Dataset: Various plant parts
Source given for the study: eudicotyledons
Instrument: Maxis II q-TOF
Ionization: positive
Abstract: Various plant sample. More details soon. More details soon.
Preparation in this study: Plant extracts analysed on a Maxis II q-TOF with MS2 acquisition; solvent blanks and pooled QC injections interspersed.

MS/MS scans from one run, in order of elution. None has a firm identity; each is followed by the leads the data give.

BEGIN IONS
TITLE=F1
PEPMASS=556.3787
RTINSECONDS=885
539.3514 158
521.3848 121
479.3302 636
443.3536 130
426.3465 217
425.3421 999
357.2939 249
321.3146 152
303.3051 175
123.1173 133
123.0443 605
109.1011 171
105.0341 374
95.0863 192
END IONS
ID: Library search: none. Tentative formulas, best first: C29H54N3O5S+ (score 0.18, explains 94%); C32H50N3O5+ (score 0.08, explains 86%). Mass differences fit NH3 to 539.3514. By mass alone: 109.1011 C8H13+, 95.0863 C7H11+.

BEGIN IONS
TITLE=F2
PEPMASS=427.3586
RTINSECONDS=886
427.3584 999 C29H47O2+ (precursor)
411.3618 140
410.3534 295 C29H46O+•
409.3804 148
312.2469 134 C22H32O+•
298.2264 226
297.2232 261 C21H29O+
270.1987 149 C19H26O+•
269.1897 204 C19H25O+
243.1764 170 C17H23O+
189.1631 105
147.1173 107
95.0855 135 C7H11+
83.0866 249 C6H11+
END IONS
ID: Ion formula probably C29H47O2+.
Chance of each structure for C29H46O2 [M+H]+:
7-Oxostigmasterol, CCC(C=CC(C)C1CCC2C3C(=O)C=C4CC(O)CCC4(C)C3CCC12C)C(C)C 0.13
CC(=CCCC(C)C1CCC2C3CC=C4C(C)(C)C(=O)CCC4(C)C3CCC12C)CO 0.06
other 0.81

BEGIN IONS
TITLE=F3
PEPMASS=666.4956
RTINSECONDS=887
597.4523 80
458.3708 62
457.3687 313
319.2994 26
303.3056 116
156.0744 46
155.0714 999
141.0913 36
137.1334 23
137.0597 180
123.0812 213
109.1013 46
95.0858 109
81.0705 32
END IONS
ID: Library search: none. No formula scored well. By mass alone: 155.0714 C8H11O3+, 95.0858 C7H11+.

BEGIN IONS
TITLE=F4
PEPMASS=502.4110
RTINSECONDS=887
502.4062 253 C28H56NO6+ (precursor)
485.3932 324
467.3731 490 C28H51O5+
441.3745 280
425.3658 999 C26H49O4+
365.3378 271
313.2758 430 C19H37O3+
305.3209 357 C22H41+
229.1432 544 C12H21O4+
125.1326 271 C9H17+
123.1165 195
123.0812 203 C8H11O+
111.1166 379 C8H15+
97.1020 340 C7H13+
END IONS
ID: Ion formula probably C28H56NO6+.

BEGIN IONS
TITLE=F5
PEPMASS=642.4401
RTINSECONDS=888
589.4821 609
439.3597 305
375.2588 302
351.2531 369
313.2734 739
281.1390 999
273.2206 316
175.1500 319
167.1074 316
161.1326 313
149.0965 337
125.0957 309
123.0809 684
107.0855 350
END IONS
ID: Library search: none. Tentative formulas, best first: C38H60NO7+ (score 0.23, explains 94%). Mass differences fit C8H13NO5 to 439.3597. By mass alone: 107.0855 C8H11+.

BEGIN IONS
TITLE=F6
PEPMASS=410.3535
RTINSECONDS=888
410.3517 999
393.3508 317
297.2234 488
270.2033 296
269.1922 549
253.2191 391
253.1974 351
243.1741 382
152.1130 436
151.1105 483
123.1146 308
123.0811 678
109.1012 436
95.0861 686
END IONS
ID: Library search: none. No formula scored well. By mass alone: 109.1012 C8H13+, 95.0861 C7H11+.

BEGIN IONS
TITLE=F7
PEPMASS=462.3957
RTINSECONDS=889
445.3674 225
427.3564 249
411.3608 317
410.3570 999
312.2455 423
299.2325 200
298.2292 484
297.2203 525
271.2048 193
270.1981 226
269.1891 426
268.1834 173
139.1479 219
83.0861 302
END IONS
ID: Ion formula probably C29H52NO3+. A better scan would help confirm this. Some main peaks are unassigned, so the spectrum may be mixed.

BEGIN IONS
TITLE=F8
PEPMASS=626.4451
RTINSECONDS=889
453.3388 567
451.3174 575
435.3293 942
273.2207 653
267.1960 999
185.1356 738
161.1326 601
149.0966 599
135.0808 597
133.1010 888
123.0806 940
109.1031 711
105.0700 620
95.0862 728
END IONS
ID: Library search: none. No formula scored well. By mass alone: 105.0700 C8H9+, 95.0862 C7H11+.

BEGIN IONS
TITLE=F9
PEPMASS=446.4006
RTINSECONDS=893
430.3800 23
429.3751 132 C29H49O2+
413.3749 225
412.3717 999 C29H48O+•
411.3621 111 C29H47O+
398.3509 43
397.3482 249 C28H45O+
395.3672 55
394.3592 79
393.3544 40
384.3373 67
275.2761 19
95.0849 20
93.0708 27
END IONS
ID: Ion C29H52NO2+, likely [M+NH4]+ of C29H48O2; structure open.

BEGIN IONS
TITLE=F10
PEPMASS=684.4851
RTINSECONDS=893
667.4599 436 C41H63O7+
633.4524 477
615.5002 311
499.3441 999 C31H47O5+
481.3333 957 C31H45O4+
465.3396 968 C31H45O3+
447.3273 897 C31H43O2+
353.2681 317 C21H37O4+
203.1433 299 C14H19O+
161.0974 581 C11H13O+
135.1177 399
133.1019 317
119.0860 729 C9H11+
109.1015 301 C8H13+
END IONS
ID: Ion formula probably C41H66NO7+.

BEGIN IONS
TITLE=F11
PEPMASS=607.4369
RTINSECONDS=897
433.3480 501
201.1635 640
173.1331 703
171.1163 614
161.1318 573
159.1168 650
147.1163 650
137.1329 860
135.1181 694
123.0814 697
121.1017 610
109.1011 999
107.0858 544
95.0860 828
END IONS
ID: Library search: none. No formula scored well. By mass alone: 173.1331 C13H17+, 137.1329 C10H17+, 123.0814 C8H11O+, 109.1011 C8H13+, 107.0858 C8H11+, 95.0860 C7H11+.

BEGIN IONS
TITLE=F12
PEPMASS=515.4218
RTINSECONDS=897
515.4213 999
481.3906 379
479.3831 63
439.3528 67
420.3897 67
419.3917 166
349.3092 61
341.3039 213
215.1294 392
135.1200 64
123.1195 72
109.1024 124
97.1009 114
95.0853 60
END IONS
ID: Composition C32H55N2O3+; not identified further. This ion alone may not settle the call.

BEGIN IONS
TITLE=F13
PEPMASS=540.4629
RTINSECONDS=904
490.4356 74
489.4322 275
471.4202 165
321.3145 47 C22H41O+
303.3048 37
183.1010 82
169.1232 146 C10H17O2+
152.1152 54
151.1125 999 C10H15O+
123.1179 50
113.0969 82 C7H13O+
109.1015 34
95.0861 138 C7H11+
95.0499 43 C6H7O+
END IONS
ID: Ion formula probably C32H62NO5+.

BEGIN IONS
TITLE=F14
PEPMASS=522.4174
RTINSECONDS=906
506.3938 30
505.3919 185 C31H53O5+
446.3739 181
445.3687 999 C29H49O3+
444.3555 56
337.3114 73 C22H41O2+
305.2845 77 C21H37O+
151.1105 41
141.0916 50 C8H13O2+
124.0850 33
123.1162 23
123.0808 679 C8H11O+
109.0655 29
95.0850 59 C7H11+
END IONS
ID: Ion formula probably C31H56NO5+.

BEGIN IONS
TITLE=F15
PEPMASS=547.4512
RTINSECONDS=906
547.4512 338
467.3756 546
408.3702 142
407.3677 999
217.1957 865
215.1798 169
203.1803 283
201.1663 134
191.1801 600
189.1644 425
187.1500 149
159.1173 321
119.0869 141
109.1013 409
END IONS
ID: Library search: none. Tentative formulas, best first: C38H59O2+ (score 0.70, explains 79%). Under C38H59O2+: fragment formulas: 407.3677 C30H47+, 217.1957 C16H25+, 215.1798 C16H23+, 203.1803 C15H23+, 191.1801 C14H23+, 189.1644 C14H21+, 187.1500 C14H19+, 119.0869 C9H11+, 109.1013 C8H13+.

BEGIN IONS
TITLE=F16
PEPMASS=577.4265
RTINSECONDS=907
577.4283 157 C38H57O4+ (precursor)
438.3483 124
437.3444 999 C30H45O2+
379.3025 96 C27H39O+
293.2286 79 C22H29+
201.1629 69
199.1503 66
187.1448 75
185.1341 64 C14H17+
175.1470 130
173.1321 68 C13H17+
161.1315 90
147.1155 57
123.0823 57
END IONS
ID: Ion formula probably C38H57O4+.

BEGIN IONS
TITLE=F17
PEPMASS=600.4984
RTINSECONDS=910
547.4520 148 C38H59O2+
483.3850 211 C32H51O3+
408.3720 188
407.3688 797 C30H47+
344.3028 163
343.3005 999 C24H39O+
325.2903 695 C24H37+
299.2744 545 C22H35+
217.1953 235 C16H25+
203.1802 267 C15H23+
191.1799 519 C14H23+
189.1638 217 C14H21+
135.1168 175
109.1019 313 C8H13+
END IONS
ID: Ion formula probably C38H66NO4+.
Chance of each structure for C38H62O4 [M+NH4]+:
CCCC(=O)OC1CCC2(C)C(CCC3(C)C2CCC2C4C(C(C)C)CCC4(C(=O)CCC(C)=O)CCC23C)C1(C)C 0.04
C=C(C)C1CCC2(CC)CCC3(C)C(CCC4C5(C)CCC(OC(=O)CC(C)(C)CC(=O)O)C(C)(C)C5CCC43C)C12 0.04
C=C(C)C1CCC2(COC(=O)CCC)CCC3(C)C(CCC4C5(C)CCC(OC(=O)CCC)C(C)(C)C5CCC43C)C12 0.03
CC(=O)OCC(CCC(C)C1CCC2(C)C1CCC1(C)C2C=CC2C3(C)CCC(C)C(C)(C)C3CCC21C)OC(C)=O 0.03
other 0.86

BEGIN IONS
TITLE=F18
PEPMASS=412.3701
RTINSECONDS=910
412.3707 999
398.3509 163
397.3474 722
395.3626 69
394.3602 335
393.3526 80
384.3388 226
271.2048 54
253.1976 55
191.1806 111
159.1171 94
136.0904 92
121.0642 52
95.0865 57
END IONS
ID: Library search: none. No formula scored well. Mass differences fit H2O to 394.3602, C2H4 to 384.3388. By mass alone: 95.0865 C7H11+.

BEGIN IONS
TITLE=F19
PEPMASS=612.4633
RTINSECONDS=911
561.4316 550
543.4230 209
455.3503 379
437.3430 375 C30H45O2+
421.3475 999 C30H45O+
403.3370 873 C30H43+
379.3025 330 C27H39O+
159.1167 179
147.1175 202
137.1317 206
123.0806 469 C8H11O+
119.0874 192
109.1014 285 C8H13+
95.0857 180 C7H11+
END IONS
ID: Ion C38H62NO5+, likely [M+NH4]+ of C38H58O5; structure open.

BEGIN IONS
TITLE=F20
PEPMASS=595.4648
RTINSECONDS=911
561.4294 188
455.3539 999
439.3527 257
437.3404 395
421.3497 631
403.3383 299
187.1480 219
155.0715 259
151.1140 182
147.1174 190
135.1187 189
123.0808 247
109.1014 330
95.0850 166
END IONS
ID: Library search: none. No formula scored well. By mass alone: 155.0715 C8H11O3+, 109.1014 C8H13+.

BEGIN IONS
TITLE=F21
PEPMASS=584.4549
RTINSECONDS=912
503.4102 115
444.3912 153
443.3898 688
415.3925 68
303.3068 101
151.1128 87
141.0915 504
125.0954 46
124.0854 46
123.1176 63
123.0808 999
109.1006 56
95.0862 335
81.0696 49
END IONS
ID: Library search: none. No formula scored well. By mass alone: 151.1128 C10H15O+, 95.0862 C7H11+.

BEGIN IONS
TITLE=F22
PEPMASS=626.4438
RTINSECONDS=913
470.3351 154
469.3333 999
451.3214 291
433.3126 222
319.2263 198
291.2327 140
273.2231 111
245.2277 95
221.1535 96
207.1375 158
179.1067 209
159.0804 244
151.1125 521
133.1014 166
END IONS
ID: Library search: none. Tentative formulas, best first: C38H60NO6+ (score 0.69, explains 92%). Under C38H60NO6+: peaks explained: 469.3333 C30H45O4+, 451.3214 C30H43O3+, 433.3126 C30H41O2+, 319.2263 C20H31O3+, 291.2327 C19H31O2+, 273.2231 C19H29O+, 245.2277 C18H29+, 221.1535 C14H21O2+, 207.1375 C13H19O2+, 179.1067 C11H15O2+, 159.0804 C11H11O+, 151.1125 C10H15O+.

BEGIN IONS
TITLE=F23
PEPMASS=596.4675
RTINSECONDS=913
561.4309 227 C38H57O3+
439.3587 541 C30H47O2+
422.3531 167
421.3472 999 C30H45O+
403.3375 283 C30H43+
215.1807 103 C16H23+
203.1423 111
187.1487 102 C14H19+
173.1330 97 C13H17+
151.1124 119 C10H15O+
135.1159 115
123.0812 132 C8H11O+
109.1012 232 C8H13+
95.0862 149 C7H11+
END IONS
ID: Ion formula probably C38H62NO4+. This ion alone may not settle the call.

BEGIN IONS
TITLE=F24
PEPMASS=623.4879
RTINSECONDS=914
605.4783 586 C37H65O6+
587.4681 195 C37H63O5+
367.2489 340 C21H35O5+
349.2386 259 C21H33O4+
313.2741 655 C19H37O3+
293.2115 999 C18H29O3+
275.2001 363 C18H27O2+
223.1337 130 C13H19O3+
155.1076 252 C9H15O2+
123.0807 98 C8H11O+
111.0809 115 C7H11O+
109.1012 91 C8H13+
95.0882 99
88.0757 215
END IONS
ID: Ion formula probably C37H67O7+. Likely class: Fatty Acyls.
Chance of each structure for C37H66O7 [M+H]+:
Bullatacinone, CCCCCCCCCCC(O)C1CCC(C2CCC(C(O)CCCCCCCCCCC3CC(CC(C)=O)C(=O)O3)O2)O1 0.06
Squamostatin-D, CCCCCCCCCCC(O)C1CCC(C(O)CCC(O)C2CCC(CCCCCCCCCC3=CC(C)OC3=O)O2)O1 0.06
other 0.88

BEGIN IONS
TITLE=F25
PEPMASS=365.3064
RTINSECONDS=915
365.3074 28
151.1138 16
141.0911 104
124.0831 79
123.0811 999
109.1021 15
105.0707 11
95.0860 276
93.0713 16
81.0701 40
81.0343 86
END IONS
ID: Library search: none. Tentative formulas, best first: C23H41O3+ (score 0.90, explains 87%). Under C23H41O3+: peaks explained: 141.0911 C8H13O2+, 123.0811 C8H11O+, 95.0860 C7H11+, 81.0343 C5H5O+.

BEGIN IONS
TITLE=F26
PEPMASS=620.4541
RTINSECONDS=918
347.1878 601 C20H27O5+
329.1733 575
311.1645 917 C20H23O3+
299.1637 356 C19H23O3+
293.1533 858 C20H21O2+
283.1689 610 C19H23O2+
281.1543 999 C19H21O2+
265.1605 535 C19H21O+
253.1581 338 C18H21O+
227.1428 430 C16H19O+
223.1113 354 C16H15O+
211.1106 330
205.0863 406 C12H13O3+
195.1167 329 C15H15+
END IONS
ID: Ion formula probably C36H62NO7+.
Chance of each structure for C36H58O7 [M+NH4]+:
C=C1C(=O)C23C(OC(=O)CCCCCCCCCCCCCCC)C1CCC2C12COC3(O)C(O)C1C(C)(C)CCC2O 0.19
other 0.81

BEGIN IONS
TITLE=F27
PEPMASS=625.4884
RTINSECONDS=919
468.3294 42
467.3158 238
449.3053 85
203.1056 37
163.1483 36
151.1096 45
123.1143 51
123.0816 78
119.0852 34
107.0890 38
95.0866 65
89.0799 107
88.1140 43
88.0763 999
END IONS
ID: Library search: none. No formula scored well. By mass alone: 123.0816 C8H11O+, 95.0866 C7H11+, 88.0763 C4H10NO+.

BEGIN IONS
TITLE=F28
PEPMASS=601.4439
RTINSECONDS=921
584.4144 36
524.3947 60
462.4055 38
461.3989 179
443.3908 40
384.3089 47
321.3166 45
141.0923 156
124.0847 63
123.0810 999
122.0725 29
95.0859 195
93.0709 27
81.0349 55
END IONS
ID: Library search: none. Tentative formulas, best first: C32H61N2O8+ (score 0.48, explains 91%). By mass alone: 141.0923 C8H13O2+, 95.0859 C7H11+, 81.0349 C5H5O+.

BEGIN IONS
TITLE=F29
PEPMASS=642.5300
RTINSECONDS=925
607.4926 110 C37H67O6+
590.4858 54
589.4843 271 C37H65O5+
491.4122 47
483.3722 108 C28H51O6+
439.3564 39
411.3480 156 C25H47O4+
352.2567 45
351.2540 333 C21H35O4+
314.2773 52
313.2746 312 C19H37O3+
277.2178 142 C18H29O2+
228.1306 64
227.1288 999 C12H19O4+
END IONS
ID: Ion formula probably C37H72NO7+.
